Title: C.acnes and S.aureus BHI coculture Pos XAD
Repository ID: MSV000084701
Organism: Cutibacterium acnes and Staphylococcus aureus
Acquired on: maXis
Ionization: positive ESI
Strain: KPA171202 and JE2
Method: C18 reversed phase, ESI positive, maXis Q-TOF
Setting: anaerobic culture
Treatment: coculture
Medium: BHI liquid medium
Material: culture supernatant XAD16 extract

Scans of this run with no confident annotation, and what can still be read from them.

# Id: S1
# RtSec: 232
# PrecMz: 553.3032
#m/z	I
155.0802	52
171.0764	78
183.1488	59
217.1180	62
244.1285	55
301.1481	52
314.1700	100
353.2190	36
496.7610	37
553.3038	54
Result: No confident match or formula.

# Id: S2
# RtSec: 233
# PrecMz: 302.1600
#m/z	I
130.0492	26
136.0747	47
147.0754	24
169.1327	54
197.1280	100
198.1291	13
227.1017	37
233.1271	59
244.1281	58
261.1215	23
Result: By mass alone: 130.0492 C5H8NO3+.

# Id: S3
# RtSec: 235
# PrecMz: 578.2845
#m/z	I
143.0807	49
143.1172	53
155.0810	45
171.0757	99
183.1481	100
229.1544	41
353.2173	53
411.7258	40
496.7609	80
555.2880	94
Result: Ion C24H44N5O9S+, likely [M+H]+ of C24H43N5O9S; structure open. This scan alone may not settle the call. Estimated probability 0.80.
Assigned peaks: 143.0807 C6H11N2O2+ | 143.1172 C7H15N2O+ | 155.0810 C7H11N2O2+ | 171.0757 C7H11N2O3+ | 183.1481 C10H19N2O+ | 229.1544 C11H21N2O3+

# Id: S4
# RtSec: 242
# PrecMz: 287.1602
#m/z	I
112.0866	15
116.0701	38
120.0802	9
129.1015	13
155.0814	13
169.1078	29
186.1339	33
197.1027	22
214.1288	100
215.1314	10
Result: By mass alone: 120.0802 C8H10N+, 116.0701 C5H10NO2+.

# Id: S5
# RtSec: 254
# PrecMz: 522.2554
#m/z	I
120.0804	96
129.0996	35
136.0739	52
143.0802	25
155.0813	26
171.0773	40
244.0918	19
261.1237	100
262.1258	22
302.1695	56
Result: Ion C24H36N5O8+, likely [M+H]+ of C24H35N5O8; structure open. Estimated probability 0.79.
Assigned peaks: 120.0804 C8H10N+ | 136.0739 C6H8N4+• | 143.0802 C6H11N2O2+ | 155.0813 C7H11N2O2+ | 244.0918 C9H14N3O5+ | 261.1237 C14H17N2O3+ | 302.1695 C13H24N3O5+

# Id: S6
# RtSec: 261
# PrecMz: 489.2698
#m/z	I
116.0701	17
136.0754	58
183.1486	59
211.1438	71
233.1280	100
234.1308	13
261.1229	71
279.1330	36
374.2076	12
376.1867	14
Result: Tentatively CC(C)CC(N)C(=O)N1CCCC1C(=O)NC(Cc1ccc(O)cc1)C(=O)N1CCCC1C(=O)O or a related isomer (C25H36N4O6, [M+H]+). Likely class: Polypeptides. Estimated probability 0.53.
Assigned peaks: 116.0701 C5H10NO2+ | 136.0754 C8H10NO+ | 183.1486 C10H19N2O+ | 211.1438 C11H19N2O2+ | 233.1280 C13H17N2O2+ | 261.1229 C14H17N2O3+ | 279.1330 C14H19N2O4+ | 376.1867 C19H26N3O5+ loss of C6H11NO
Structure candidates for C25H36N4O6 [M+H]+, most likely first: CC(C)CC(N)C(=O)N1CCCC1C(=O)NC(Cc1ccc(O)cc1)C(=O)N1CCCC1C(=O)O: 34% | CCC(C)C(N)C(=O)N1CCCC1C(=O)NC(Cc1ccc(O)cc1)C(=O)N1CCCC1C(=O)O (in silico): 6% | something else: 60%

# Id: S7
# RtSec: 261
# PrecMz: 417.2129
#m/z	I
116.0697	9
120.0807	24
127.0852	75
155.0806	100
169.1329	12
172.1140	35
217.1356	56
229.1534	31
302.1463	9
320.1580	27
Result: By mass alone: 120.0807 C8H10N+, 116.0697 C5H10NO2+.

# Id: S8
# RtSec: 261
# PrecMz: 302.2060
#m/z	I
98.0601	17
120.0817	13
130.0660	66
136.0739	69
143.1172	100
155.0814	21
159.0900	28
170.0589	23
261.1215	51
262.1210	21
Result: Ion formula C14H28N3O4+; adduct and structure open. This scan alone may not settle the call.

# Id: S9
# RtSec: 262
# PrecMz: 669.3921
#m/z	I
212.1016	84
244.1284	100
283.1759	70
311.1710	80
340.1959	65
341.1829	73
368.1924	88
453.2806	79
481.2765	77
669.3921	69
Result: Not annotated.

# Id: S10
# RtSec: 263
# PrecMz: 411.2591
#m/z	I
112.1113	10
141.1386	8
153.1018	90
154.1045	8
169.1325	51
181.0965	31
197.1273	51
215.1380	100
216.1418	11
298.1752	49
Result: Ion C20H35N4O5+, likely [M+H]+ of C20H34N4O5; structure open. Estimated probability 0.87.
Assigned peaks: 112.1113 C7H14N+ | 141.1386 C8H17N2+ | 153.1018 C8H13N2O+ | 169.1325 C9H17N2O+ | 181.0965 C9H13N2O2+ | 197.1273 C10H17N2O2+ | 215.1380 C10H19N2O3+ loss of C10H16N2O2 | 298.1752 C14H24N3O4+ loss of C6H11NO

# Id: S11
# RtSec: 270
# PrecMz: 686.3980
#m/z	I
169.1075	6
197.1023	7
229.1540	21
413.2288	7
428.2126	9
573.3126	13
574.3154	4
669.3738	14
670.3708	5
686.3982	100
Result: Tentatively CCC(C)C(NC(=O)C1CCCN1C(=O)C(Cc1ccccc1)NC(=O)C1CCCN1C(=O)CNC(=O)C(N)CCCNC(=N)N)C(=O)O or a related isomer (C33H51N9O7, [M+H]+). Likely class: Polypeptides. Estimated probability 0.61.
Assigned peaks: 169.1075 C7H13N4O+ | 229.1540 C11H21N2O3+ | 573.3126 C27H41N8O6+ loss of C6H11NO | 669.3738 C33H49N8O7+ loss of NH3 | 686.3982 precursor
Structure candidates for C33H51N9O7 [M+H]+, most likely first: CCC(C)C(NC(=O)C1CCCN1C(=O)C(Cc1ccccc1)NC(=O)C1CCCN1C(=O)CNC(=O)C(N)CCCNC(=N)N)C(=O)O: 61% | CC(C)CC(NC(=O)C1CCCN1C(=O)C(Cc1ccccc1)NC(=O)C1CCCN1C(=O)CNC(=O)C(N)CCCNC(=N)N)C(=O)O (in silico): 3% | something else: 36%

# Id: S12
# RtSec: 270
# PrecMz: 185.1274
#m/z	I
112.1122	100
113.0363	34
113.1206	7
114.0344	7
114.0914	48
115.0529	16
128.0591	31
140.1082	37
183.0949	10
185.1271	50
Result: Ion C9H17N2O2+, likely [M+H]+ of C9H16N2O2; structure open. This scan alone may not settle the call. Estimated probability 0.80.
Assigned peaks: 112.1122 C7H14N+ loss of C2H3NO2 | 114.0914 C6H12NO+ loss of C3H5NO | 185.1271 precursor
Structure candidates for C9H16N2O2 [M+H]+, most likely first: 3-methyl-6-(2-methylpropyl)piperazine-2,5-dione, CC(C)CC1NC(=O)C(C)NC1=O: 9% | 3-[(2S)-Butan-2-yl]-6-methylpiperazine-2,5-dione, CCC(C)C1NC(=O)C(C)NC1=O: 7% | something else: 84%

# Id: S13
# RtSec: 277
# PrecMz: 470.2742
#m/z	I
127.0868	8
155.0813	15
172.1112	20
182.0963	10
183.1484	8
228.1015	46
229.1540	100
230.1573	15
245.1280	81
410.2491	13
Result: By mass alone: 172.1112 C12H14N+, 127.0868 C6H11N2O+.

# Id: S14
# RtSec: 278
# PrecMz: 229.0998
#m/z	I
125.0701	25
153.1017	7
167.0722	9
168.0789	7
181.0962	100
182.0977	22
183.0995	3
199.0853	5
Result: Tentative composition C10H17N2O2S+. This spectrum alone may not be enough to confirm it. Estimated probability 0.82.
Assigned peaks: 125.0701 C6H9N2O+ loss of C4H8OS | 153.1017 C8H13N2O+ loss of C2H4OS | 181.0962 C9H13N2O2+ loss of CH4S

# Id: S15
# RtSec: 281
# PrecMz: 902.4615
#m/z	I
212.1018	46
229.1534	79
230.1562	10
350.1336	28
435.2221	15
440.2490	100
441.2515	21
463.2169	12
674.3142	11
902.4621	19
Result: Tentatively CCC(C)C(NC(=O)C1CCCN1C(=O)C(CC(N)=O)NC(=O)C1CCCN1C(=O)C(NC(=O)C(CC(=O)O)NC(=O)C(CO)NC(=O)C(N)Cc1ccccc1)C(C)CC)C(=O)O or a related isomer (C42H63N9O13, [M+H]+). Likely class: Peptidomimetics. Estimated probability 0.51.
Assigned peaks: 212.1018 C9H14N3O3+ | 229.1534 C11H21N2O3+ | 902.4621 precursor
Structure candidates for C42H63N9O13 [M+H]+, most likely first: CCC(C)C(NC(=O)C1CCCN1C(=O)C(CC(N)=O)NC(=O)C1CCCN1C(=O)C(NC(=O)C(CC(=O)O)NC(=O)C(CO)NC(=O)C(N)Cc1ccccc1)C(C)CC)C(=O)O: 28% | something else: 72%

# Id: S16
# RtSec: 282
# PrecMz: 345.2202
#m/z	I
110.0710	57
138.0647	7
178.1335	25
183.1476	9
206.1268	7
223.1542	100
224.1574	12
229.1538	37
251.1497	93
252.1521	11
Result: Probably not a sample metabolite as such: magnesium adduct ion, MgC13H34N2O5Na+. Estimated probability 0.51.

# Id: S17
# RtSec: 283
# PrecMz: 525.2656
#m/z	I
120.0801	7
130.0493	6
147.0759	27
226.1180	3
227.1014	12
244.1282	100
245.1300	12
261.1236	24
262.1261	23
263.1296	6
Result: Tentative composition C23H37N6O8+. Estimated probability 0.69.
Assigned peaks: 120.0801 C8H10N+ | 130.0493 C5H8NO3+ | 147.0759 C5H11N2O3+ | 227.1014 C10H15N2O4+ | 244.1282 C10H18N3O4+ | 261.1236 C14H17N2O3+

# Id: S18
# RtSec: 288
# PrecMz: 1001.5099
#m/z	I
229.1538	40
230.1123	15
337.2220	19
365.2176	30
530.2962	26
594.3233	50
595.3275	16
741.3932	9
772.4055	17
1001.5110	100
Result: Tentatively CCC(C)C(NC(=O)C1CCCN1C(=O)CNC(=O)C1CCCN1C(=O)C(Cc1ccccc1)NC(=O)C1CCCN1C(=O)C(N)Cc1ccc(O)cc1)C(=O)N1CCCC1C(=O)NC(CC(N)=O)C(=O)O or a related isomer (C50H68N10O12, [M+H]+). Likely class: Carboxylic acids and derivatives. Estimated probability 0.50.
Assigned peaks: 229.1538 C11H21N2O3+ | 230.1123 C9H16N3O4+ | 1001.5110 precursor
Structure candidates for C50H68N10O12 [M+H]+, most likely first: CCC(C)C(NC(=O)C1CCCN1C(=O)CNC(=O)C1CCCN1C(=O)C(Cc1ccccc1)NC(=O)C1CCCN1C(=O)C(N)Cc1ccc(O)cc1)C(=O)N1CCCC1C(=O)NC(CC(N)=O)C(=O)O: 38% | something else: 62%

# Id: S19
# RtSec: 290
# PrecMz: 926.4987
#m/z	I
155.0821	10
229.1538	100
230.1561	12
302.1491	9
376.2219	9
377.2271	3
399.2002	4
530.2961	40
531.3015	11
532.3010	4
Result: Ion C45H68N9O12+, likely [M+H]+ of C45H67N9O12; structure open. Estimated probability 0.84.
Assigned peaks: 229.1538 C11H21N2O3+ | 302.1491 C16H20N3O3+

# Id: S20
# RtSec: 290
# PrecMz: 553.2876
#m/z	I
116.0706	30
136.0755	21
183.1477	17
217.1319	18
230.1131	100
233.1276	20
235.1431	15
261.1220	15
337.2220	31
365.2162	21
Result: By mass alone: 136.0755 C8H10NO+, 116.0706 C5H10NO2+.

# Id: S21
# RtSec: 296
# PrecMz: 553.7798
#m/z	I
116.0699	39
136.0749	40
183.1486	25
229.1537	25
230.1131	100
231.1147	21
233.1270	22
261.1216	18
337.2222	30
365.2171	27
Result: By mass alone: 116.0699 C5H10NO2+.

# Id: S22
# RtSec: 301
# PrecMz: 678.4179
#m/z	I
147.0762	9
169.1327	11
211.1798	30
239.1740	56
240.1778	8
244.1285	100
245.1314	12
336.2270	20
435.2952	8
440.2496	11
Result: Tentative composition C33H56N7O8+. Estimated probability 0.56.
Assigned peaks: 147.0762 C5H11N2O3+ | 169.1327 C9H17N2O+ | 211.1798 C12H23N2O+ | 239.1740 C13H23N2O2+ | 336.2270 C18H30N3O3+ | 440.2496 C20H34N5O6+

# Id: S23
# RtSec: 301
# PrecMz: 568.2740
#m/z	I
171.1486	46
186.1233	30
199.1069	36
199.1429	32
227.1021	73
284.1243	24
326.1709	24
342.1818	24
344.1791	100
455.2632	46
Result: No confident match or formula.

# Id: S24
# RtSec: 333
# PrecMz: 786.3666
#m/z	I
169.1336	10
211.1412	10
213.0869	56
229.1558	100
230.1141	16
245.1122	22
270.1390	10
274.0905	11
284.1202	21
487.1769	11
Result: By mass alone: 169.1336 C9H17N2O+.

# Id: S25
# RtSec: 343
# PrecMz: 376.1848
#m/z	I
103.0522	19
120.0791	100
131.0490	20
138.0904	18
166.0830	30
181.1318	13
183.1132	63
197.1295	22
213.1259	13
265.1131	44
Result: Tentative composition C19H26N3O5+.

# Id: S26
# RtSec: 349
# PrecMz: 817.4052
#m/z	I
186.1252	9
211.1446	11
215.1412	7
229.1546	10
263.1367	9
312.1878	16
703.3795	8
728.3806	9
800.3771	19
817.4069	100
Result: Ion C36H58N8NaO12+, likely [M+Na]+ of C36H58N8O12; structure open. Another ion of the same compound would help confirm this. Estimated probability 0.73.
Assigned peaks: 186.1252 C11H17NNa+ | 800.3771 C36H55N7NaO12+ loss of NH3 | 817.4069 precursor

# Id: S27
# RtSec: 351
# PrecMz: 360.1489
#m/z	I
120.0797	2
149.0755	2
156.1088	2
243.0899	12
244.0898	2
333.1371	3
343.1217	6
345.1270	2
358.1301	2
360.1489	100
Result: Ion C25H18N3+, likely [M+H]+ of C25H17N3; structure open. This scan alone may not settle the call. Estimated probability 0.92.
Assigned peaks: 243.0899 C17H11N2+ loss of C8H7N | 333.1371 C24H17N2+ loss of HCN | 343.1217 C25H15N2+ loss of NH3 | 360.1489 precursor
Structure candidates for C25H17N3 [M+H]+, most likely first: Turbomycin A, C1=Nc2ccccc2C1=C(c1c[nH]c2ccccc12)c1c[nH]c2ccccc12: 23% | 2,3-bis(1H-indol-3-yl)quinoline, c1ccc2nc(-c3c[nH]c4ccccc34)c(-c3c[nH]c4ccccc34)cc2c1: 4% | 2-[bis(1H-indol-2-yl)methylidene]indole, C1=c2ccccc2=NC1=C(c1cc2ccccc2[nH]1)c1cc2ccccc2[nH]1: 4% | something else: 69%

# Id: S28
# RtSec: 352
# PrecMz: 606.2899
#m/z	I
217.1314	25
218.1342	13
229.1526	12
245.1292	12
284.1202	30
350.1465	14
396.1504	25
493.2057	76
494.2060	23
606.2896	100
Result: Ion C30H41N5NaO7+, likely [M+Na]+ of C30H41N5O7; structure open. Another ion of the same compound would help confirm this. Estimated probability 0.76.

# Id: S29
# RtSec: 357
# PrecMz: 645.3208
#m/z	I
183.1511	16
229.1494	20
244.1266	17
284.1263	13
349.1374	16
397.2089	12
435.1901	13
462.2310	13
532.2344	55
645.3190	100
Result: Ion C29H46N6NaO9+, likely [M+Na]+ of C29H46N6O9; structure open. This scan alone may not settle the call. Estimated probability 0.79.
Assigned peaks: 244.1266 C8H19N3NaO4+ | 532.2344 C23H35N5NaO8+ loss of C6H11NO | 645.3190 precursor

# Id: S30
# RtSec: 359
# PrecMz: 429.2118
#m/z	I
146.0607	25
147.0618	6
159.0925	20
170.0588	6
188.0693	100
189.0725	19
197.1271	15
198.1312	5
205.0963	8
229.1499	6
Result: Ion C22H29N4O5+, likely [M+H]+ of C22H28N4O5; structure open. Estimated probability 0.83.
Assigned peaks: 170.0588 C11H8NO+ | 188.0693 C11H10NO2+ | 197.1271 C10H17N2O2+ | 205.0963 C11H13N2O2+
